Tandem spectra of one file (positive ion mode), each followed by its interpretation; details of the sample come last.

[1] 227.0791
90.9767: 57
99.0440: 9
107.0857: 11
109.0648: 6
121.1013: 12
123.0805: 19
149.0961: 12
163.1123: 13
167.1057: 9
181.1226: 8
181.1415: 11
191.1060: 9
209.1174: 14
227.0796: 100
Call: Composition C11H12N2NaO2+; not identified further. A better scan would help confirm this. It comes off at 5.5 min.

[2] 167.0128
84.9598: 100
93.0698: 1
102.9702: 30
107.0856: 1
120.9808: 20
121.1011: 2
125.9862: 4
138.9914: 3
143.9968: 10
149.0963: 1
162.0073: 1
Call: Reads as inorganic or metal-containing ion. Estimated probability 0.80. It comes off at 5.4 min.

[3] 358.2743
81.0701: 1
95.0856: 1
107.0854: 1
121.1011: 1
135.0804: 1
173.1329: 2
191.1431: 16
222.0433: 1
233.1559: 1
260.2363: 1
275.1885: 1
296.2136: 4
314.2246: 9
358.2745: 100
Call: Formula candidates: C23H36NO2+ (78% of fragment height). Top candidate: [M+H]+ of C23H35NO2. Assuming C23H36NO2+: assigned ions: 260.2363 C18H30N+, 191.1431 C13H19O+, 173.1329 C13H17+, 135.0804 C9H11O+, 121.1011 C9H13+, 107.0854 C8H11+, 95.0856 C7H11+, 81.0701 C6H9+. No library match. It comes off at 6.2 min.

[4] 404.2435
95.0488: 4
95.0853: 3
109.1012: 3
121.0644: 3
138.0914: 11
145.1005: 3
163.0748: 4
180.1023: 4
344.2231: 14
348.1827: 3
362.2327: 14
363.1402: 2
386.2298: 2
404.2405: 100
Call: Losses from the precursor: C2H2O to 362.2327, C2H4O2 to 344.2231. Formula candidates: C23H34NO5+ (80% of fragment height). Top candidate: [M+H]+ of C23H33NO5. Assuming C23H34NO5+: fragment formulas: 362.2327 C21H32NO4+, 344.2231 C21H30NO3+, 180.1023 C10H14NO2+, 163.0748 C10H11O2+, 145.1005 C11H13+, 138.0914 C8H12NO+, 121.0644 C8H9O+, 109.1012 C8H13+, 95.0853 C7H11+, 95.0488 C6H7O+. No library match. It comes off at 6.3 min.

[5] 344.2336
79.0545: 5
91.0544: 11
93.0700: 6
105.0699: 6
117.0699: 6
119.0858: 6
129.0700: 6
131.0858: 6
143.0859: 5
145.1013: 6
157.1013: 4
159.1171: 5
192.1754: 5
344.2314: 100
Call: Small ions: 159.1171 C12H15+, 157.1013 C12H13+, 145.1013 C11H13+, 143.0859 C11H11+, 131.0858 C10H11+, 129.0700 C10H9+, 119.0858 C9H11+, 117.0699 C9H9+, 105.0699 C8H9+, 93.0700 C7H9+, 91.0544 C7H7+, 79.0545 C6H7+. Formula candidates: C20H30N3O2+ (95% of fragment height). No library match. It comes off at 6.3 min.

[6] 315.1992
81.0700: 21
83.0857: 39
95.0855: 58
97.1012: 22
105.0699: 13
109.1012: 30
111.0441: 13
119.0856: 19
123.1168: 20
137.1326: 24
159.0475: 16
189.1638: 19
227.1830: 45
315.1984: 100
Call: Small ions: 137.1326 C10H17+, 123.1168 C9H15+, 111.0441 C6H7O2+, 109.1012 C8H13+, 105.0699 C8H9+, 97.1012 C7H13+, 95.0855 C7H11+, 83.0857 C6H11+, 81.0700 C6H9+. Formula candidates: C17H31O3S+ (100% of fragment height). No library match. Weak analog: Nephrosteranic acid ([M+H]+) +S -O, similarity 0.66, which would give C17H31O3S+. It comes off at 5.8 min.

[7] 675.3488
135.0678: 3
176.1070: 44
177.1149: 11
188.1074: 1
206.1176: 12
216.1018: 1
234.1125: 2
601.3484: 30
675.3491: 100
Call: Losses from the precursor: C2H2O3 to 601.3484. Formula candidates: C35H51N2O11+ (100% of fragment height). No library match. It comes off at 5.7 min.

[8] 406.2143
91.0542: 5 C7H7+
126.0549: 3 C6H8NO2+
127.0309: 5 C7H8Cl+
152.0706: 8 C8H10NO2+
166.0863: 3 C9H12NO2+
216.1392: 2 C14H18NO+ (loss of C9H15ClO2)
216.1747: 37 C15H22N+ (loss of C8H11ClO3)
234.1485: 3 C14H20NO2+ (loss of C9H13ClO)
244.1696: 2 C16H22NO+ (loss of C7H11ClO2)
308.1776: 6 C18H27ClNO+ (loss of C5H6O2)
352.2266: 2 C23H30NO2+ (loss of H3ClO)
376.2040: 2 C22H31ClNO2+ (loss of CH2O)
388.2043: 11 C23H31ClNO2+ (loss of H2O)
406.2145: 100 C23H33ClNO3+ (precursor)
Call: Tentatively halichlorine, CC1C=CC(O)C=C(Cl)CCOC(=O)C2=CCC3CCCC4(CCCC14)N3C2 or a related isomer (C23H32ClNO3, [M+H]+). Estimated probability 0.51. It comes off at 5.5 min.
Candidates for C23H32ClNO3 [M+H]+, with the chance of each: halichlorine, CC1C=CC(O)C=C(Cl)CCOC(=O)C2=CCC3CCCC4(CCCC14)N3C2 (27%) | something else (73%)

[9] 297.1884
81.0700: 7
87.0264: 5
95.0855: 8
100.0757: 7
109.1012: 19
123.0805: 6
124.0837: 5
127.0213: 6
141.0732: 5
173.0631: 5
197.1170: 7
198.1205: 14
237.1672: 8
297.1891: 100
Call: Losses from the precursor: C2H4O2 to 237.1672. Small ions: 123.0805 C8H11O+, 109.1012 C8H13+, 100.0757 C5H10NO+, 95.0855 C7H11+, 81.0700 C6H9+. Formula: undetermined. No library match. It comes off at 5.4 min.

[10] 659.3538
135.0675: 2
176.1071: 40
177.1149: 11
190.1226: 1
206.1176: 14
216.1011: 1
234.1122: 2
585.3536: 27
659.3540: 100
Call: Losses from the precursor: C2H2O3 to 585.3536. Formula candidates: C35H51N2O10+ (100% of fragment height). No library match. It comes off at 6.1 min.

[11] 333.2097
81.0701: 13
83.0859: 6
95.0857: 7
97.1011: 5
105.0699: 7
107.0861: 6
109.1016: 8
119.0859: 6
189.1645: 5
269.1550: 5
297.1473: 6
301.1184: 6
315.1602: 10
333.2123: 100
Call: Small ions: 119.0859 C9H11+, 109.1016 C8H13+, 107.0861 C8H11+, 105.0699 C8H9+, 97.1011 C7H13+, 95.0857 C7H11+, 83.0859 C6H11+, 81.0701 C6H9+. Formula: undetermined. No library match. It comes off at 6.2 min.

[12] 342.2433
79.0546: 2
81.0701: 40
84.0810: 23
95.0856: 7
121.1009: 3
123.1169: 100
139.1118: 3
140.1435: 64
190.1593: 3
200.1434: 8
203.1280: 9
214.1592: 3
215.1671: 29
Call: Formula candidates: C22H32NO2+ (94% of fragment height). Assuming C22H32NO2+: fragments: 200.1434 C14H18N+, 140.1435 C9H18N+, 123.1169 C9H15+, 95.0856 C7H11+, 84.0810 C5H10N+, 81.0701 C6H9+. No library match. It comes off at 6.3 min.

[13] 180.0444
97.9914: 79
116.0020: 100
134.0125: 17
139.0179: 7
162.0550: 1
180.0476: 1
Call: Likely calcium adduct ion: CaC6H10N3O+. Estimated probability 0.90. It comes off at 6.1 min.

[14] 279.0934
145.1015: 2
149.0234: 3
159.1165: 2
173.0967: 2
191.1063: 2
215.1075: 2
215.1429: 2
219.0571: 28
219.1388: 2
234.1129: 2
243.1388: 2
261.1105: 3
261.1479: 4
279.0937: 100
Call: Composition C18H16OP+; not identified further. A better scan would help confirm this. It comes off at 5.5 min.

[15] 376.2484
93.0699: 4 C7H9+
98.0965: 5 C6H12N+
107.0856: 6 C8H11+
109.1010: 4 C8H13+
135.0804: 6 C9H11O+
160.1123: 4 C11H14N+
188.1438: 4 C13H18N+ (loss of C9H16O4)
290.1498: 6
300.2316: 5 C20H30NO+ (loss of C2H4O3)
316.2264: 4 C20H30NO2+ (loss of C2H4O2)
334.2384: 12 C20H32NO3+ (loss of C2H2O)
335.1499: 7
358.2079: 5
376.2486: 100 C22H34NO4+ (precursor)
Call: Ion C22H34NO4+, likely [M+H]+ of C22H33NO4; structure open. Estimated probability 0.75. It comes off at 5.6 min.

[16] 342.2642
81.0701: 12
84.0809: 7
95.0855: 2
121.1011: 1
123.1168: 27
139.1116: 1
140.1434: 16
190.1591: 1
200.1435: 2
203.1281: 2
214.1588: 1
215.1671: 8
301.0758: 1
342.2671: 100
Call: Formula candidates: C19H36NO4+ (74% of fragment height). Assuming C19H36NO4+: fragments: 203.1281 C10H19O4+, 140.1434 C9H18N+, 123.1168 C9H15+, 95.0855 C7H11+, 84.0809 C5H10N+, 81.0701 C6H9+. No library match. It comes off at 6.3 min.

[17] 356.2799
81.0701: 7 C6H9+
95.0856: 2 C7H11+
98.0964: 5 C6H12N+
123.1169: 19 C9H15+
140.1436: 2 C9H18N+
154.1591: 3 C10H20N+
171.1167: 1 C13H15+ (loss of C7H23NO4)
176.1067: 5 C11H14NO+ (loss of C9H24O3)
177.1149: 1
203.1275: 1 C10H19O4+ (loss of C10H19N)
206.1169: 2
315.1214: 2
321.1685: 2
356.2790: 100 C20H38NO4+ (precursor)
Call: Tentatively CN1C(C)(C)CC(OC(=O)CCCCCCCCC(=O)O)CC1(C)C or a related isomer (C20H37NO4, [M+H]+). Likely class: Fatty Acyls. Estimated probability 0.51. It comes off at 6.4 min.
Candidates for C20H37NO4 [M+H]+, with the chance of each: CN1C(C)(C)CC(OC(=O)CCCCCCCCC(=O)O)CC1(C)C (41%) | CN1CCC(OC(=O)CCCCCCCCC(=O)O)C(C)(C)C1(C)C (9%) | CN1C(C)(C)CCC(OC(=O)CCCCCCCCC(=O)O)C1(C)C (4%) | something else (46%)

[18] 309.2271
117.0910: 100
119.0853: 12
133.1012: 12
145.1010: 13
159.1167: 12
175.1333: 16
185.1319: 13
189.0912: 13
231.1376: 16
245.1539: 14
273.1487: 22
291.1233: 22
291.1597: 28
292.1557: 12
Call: Composition C15H33O6+; not identified further. A better scan would help confirm this. It comes off at 5.5 min.

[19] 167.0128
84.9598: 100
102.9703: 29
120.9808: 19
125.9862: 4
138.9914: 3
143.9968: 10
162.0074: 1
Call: Reads as inorganic or metal-containing ion. Estimated probability 0.80. It comes off at 6.4 min.

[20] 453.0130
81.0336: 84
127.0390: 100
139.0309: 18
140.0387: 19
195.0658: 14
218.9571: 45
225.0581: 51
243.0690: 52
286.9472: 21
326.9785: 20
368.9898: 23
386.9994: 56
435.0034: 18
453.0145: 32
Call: Losses from the precursor: H2O to 435.0034. Small ions: 127.0390 C6H7O3+, 81.0336 C5H5O+. Formula: undetermined. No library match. It comes off at 5.6 min.

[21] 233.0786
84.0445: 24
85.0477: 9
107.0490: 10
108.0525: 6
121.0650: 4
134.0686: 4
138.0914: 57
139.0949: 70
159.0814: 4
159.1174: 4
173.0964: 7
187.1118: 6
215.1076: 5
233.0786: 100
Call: Ion formula probably C11H14NaO4+. A better scan would help confirm this. It comes off at 5.8 min.

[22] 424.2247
86.0601: 4 C4H8NO+
91.0545: 6 C7H7+
105.0702: 5 C8H9+
125.0598: 5 C7H9O2+
126.0548: 7 C6H8NO2+
145.1018: 5 C11H13+
152.0706: 15 C8H10NO2+
166.0864: 5 C9H12NO2+
188.1438: 4 C13H18N+
216.1384: 4 C14H18NO+
234.1495: 18 C14H20NO2+ (loss of C9H15ClO2)
388.2054: 9
389.1603: 4
406.2148: 100 C23H33ClNO3+ (loss of H2O)
Call: Ion C23H35ClNO4+, likely [M+H]+ of C23H34ClNO4; structure open. Estimated probability 0.88. It comes off at 5.8 min.

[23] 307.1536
159.1168: 12 C12H15+ (loss of C5H8O5)
171.1166: 12 C13H15+ (loss of C4H8O5)
187.1117: 14 C13H15O+ (loss of C4H8O4)
201.1281: 12 C14H17O+ (loss of C3H6O4)
229.1222: 13 C15H17O2+ (loss of C2H6O3)
243.1378: 19 C16H19O2+ (loss of CH2O2 + H2O)
261.1490: 18 C16H21O3+ (loss of CH2O2)
262.1435: 22
266.1389: 22
271.1333: 18 C17H19O3+ (loss of 2 H2O)
271.1694: 14
289.1440: 34 C17H21O4+ (loss of H2O)
289.1803: 14
307.1545: 100 C17H23O5+ (precursor)
Call: Ion C17H23O5+, likely [M+H]+ of C17H22O5; structure open. Estimated probability 0.77. It comes off at 5.4 min.
Candidates for C17H22O5 [M+H]+, with the chance of each: Tenulin, CC1CC2OC(=O)C3(C)C2C(OC3(C)O)C2(C)C(=O)C=CC12 (34%) | CC1CCC23C4C(=O)OC2(C1)OC1OC(=O)C4C1(C)C3(C)C (5%) | CC1CCC2C(=C3CC3)C(=O)OC3OC4(C)CCC1C32OO4 (5%) | something else (56%)

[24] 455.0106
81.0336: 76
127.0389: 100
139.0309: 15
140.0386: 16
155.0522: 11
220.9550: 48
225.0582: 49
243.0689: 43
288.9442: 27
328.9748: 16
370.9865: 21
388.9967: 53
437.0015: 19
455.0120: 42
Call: Losses from the precursor: H2O to 437.0015. Small ions: 127.0389 C6H7O3+, 81.0336 C5H5O+. Formula candidates: C18H17O8P2S+ (100% of fragment height). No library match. It comes off at 5.6 min.

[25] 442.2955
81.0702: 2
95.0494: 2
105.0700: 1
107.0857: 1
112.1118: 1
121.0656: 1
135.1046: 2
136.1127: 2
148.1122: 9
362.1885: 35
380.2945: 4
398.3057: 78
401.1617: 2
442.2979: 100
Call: Losses from the precursor: CO2 to 398.3057. Small ions: 148.1122 C10H14N+. Formula candidates: C27H40NO4+ (74% of fragment height). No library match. It comes off at 6.2 min.

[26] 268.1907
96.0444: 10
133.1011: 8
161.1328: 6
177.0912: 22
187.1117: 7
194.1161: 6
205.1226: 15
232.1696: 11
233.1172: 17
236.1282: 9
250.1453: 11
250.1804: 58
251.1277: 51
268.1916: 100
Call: Ion C15H26NO3+, likely [M+H]+ of C15H25NO3; structure open. It comes off at 5.4 min.

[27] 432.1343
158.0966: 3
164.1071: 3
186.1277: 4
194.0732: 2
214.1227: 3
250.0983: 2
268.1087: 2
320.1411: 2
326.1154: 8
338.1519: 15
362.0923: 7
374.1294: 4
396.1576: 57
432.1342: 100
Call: Losses from the precursor: HCl to 396.1576. Small ions: 164.1071 C10H14NO+, 158.0966 C11H12N+. Formula candidates: C24H24ClNNaO3+ (93% of fragment height). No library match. It comes off at 6.1 min.

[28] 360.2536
118.9716: 28
135.0676: 4
146.0962: 7 C10H12N+
157.0499: 13
170.0941: 5
174.1277: 4 C12H16N+ (loss of C10H18O3)
176.1071: 80 C11H14NO+ (loss of C11H20O2)
177.1146: 13
199.0966: 15
200.1043: 8
206.1182: 4 C12H16NO2+ (loss of C10H18O)
216.0959: 7
256.2063: 6 C18H26N+ (loss of C4H8O3)
360.2535: 100 C22H34NO3+ (precursor)
Call: Ion formula probably C22H34NO3+. Estimated probability 0.60. It comes off at 5.7 min.

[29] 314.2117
144.0807: 1
146.0962: 1
186.1283: 1
187.1357: 2
200.1434: 14 C14H18N+ (loss of C6H10O2)
212.1440: 1
214.1591: 5 C15H20N+ (loss of C5H8O2)
215.1671: 39 C15H21N+•
270.2219: 6 C19H28N+ (loss of CO2)
314.2119: 100 C20H28NO2+ (precursor)
Call: Ion formula probably C20H28NO2+. A better scan would help confirm this. Estimated probability 0.83. It comes off at 6.1 min.

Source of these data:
Source given for the study: environmental samples
Acquired on: Q Exactive
Study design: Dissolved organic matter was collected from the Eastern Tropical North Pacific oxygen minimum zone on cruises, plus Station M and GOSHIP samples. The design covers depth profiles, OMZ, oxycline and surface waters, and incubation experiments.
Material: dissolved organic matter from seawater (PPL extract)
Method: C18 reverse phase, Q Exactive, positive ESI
Extract: solid phase extraction (PPL), methanol
Setting: oxycline
Project: Lab ETNP 2017 and 2018
